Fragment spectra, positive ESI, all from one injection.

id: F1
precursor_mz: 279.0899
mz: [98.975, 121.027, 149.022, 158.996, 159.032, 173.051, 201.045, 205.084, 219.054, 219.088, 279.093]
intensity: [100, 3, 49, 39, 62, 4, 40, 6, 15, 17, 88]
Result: Likely metal adduct ion. tR 6 s.

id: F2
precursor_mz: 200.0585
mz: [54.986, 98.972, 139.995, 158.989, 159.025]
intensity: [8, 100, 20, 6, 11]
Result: Reads as calcium adduct ion (CaC7H14NO3+). tR 9 s.

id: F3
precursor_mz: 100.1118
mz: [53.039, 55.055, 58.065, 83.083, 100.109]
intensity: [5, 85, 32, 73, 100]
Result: Mass differences fit C3H6 to 58.065. Low-mass fragments fit 58.065 C3H8N+, 55.055 C4H7+. No confident formula. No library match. tR 16 s.

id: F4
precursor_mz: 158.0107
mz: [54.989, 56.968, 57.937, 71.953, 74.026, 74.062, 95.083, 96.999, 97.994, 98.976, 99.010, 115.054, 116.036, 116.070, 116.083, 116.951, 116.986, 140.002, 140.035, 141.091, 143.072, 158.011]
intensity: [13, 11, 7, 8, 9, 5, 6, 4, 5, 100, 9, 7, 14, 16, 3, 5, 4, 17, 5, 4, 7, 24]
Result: No confident formula. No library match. tR 17 s.

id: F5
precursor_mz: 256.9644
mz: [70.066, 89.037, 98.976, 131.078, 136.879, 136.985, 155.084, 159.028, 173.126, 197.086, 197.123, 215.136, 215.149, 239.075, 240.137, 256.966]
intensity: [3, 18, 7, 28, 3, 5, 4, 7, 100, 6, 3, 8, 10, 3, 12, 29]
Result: Likely inorganic or metal-containing ion. A better scan would help confirm this. tR 19 s.

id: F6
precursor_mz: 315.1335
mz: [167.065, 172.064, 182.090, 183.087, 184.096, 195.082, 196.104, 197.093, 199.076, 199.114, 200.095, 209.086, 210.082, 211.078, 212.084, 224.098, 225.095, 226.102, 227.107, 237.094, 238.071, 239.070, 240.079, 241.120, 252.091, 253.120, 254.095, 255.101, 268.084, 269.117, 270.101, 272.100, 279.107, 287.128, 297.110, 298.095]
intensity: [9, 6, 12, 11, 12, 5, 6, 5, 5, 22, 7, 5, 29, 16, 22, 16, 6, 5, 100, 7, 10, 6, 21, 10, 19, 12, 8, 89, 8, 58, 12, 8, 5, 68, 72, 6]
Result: Tentative composition C17H19N2O4+. A better scan would help confirm this. tR 20 s.

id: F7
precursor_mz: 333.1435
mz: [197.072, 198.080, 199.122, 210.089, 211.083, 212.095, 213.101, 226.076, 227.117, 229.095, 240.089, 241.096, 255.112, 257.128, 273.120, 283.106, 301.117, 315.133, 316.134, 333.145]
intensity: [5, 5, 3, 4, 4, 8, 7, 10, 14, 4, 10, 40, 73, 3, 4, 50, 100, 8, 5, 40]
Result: Mass differences fit CH4O to 301.117. Likely formula C17H20N2O5 ([M+H]+, ion C17H21N2O5+). A better scan would help confirm this. tR 20 s.

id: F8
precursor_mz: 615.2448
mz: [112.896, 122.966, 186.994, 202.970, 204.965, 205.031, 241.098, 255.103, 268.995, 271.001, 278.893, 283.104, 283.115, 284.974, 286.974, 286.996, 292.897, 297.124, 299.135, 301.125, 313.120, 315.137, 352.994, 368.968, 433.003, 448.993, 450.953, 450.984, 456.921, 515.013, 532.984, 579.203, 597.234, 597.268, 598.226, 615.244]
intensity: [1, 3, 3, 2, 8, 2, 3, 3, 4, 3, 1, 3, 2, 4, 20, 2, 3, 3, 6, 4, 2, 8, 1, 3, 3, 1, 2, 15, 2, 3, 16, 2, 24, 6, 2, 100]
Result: Mass differences fit H2O to 597.234. Likely formula C33H34N4O8 ([M+H]+, ion C33H35N4O8+). tR 21 s.

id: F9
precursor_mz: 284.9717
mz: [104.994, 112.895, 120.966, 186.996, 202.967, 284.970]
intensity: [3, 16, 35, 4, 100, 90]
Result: Likely inorganic or metal-containing ion. tR 22 s.

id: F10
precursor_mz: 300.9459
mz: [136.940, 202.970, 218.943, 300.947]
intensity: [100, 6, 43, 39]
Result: Likely inorganic or metal-containing ion. tR 23 s.

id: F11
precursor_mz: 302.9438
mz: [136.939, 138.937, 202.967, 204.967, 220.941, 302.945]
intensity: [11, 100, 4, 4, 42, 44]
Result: Likely inorganic or metal-containing ion. tR 23 s.

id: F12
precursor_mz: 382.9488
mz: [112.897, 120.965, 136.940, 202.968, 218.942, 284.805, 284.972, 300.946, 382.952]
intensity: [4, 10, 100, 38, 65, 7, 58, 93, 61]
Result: Likely inorganic or metal-containing ion. tR 23 s.

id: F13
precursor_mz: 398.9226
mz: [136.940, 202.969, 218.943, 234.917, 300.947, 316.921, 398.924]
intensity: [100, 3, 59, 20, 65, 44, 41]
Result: Likely inorganic or metal-containing ion. tR 23 s.

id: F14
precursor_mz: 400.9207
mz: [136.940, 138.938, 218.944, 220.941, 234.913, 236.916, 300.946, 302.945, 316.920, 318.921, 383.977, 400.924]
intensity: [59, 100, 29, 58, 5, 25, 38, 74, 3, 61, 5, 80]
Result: Likely inorganic or metal-containing ion. tR 23 s.

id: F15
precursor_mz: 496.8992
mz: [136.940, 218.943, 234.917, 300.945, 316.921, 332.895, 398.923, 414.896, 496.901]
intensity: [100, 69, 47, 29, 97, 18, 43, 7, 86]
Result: Likely inorganic or metal-containing ion. tR 23 s.

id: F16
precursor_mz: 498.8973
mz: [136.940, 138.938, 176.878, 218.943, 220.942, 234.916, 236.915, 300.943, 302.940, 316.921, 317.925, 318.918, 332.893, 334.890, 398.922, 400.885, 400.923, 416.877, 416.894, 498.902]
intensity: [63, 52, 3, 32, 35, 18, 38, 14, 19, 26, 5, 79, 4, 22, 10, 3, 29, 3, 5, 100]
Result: Likely inorganic or metal-containing ion. tR 24 s.

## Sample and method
Organism or sample type: Homo sapiens
Material: plasma
Title: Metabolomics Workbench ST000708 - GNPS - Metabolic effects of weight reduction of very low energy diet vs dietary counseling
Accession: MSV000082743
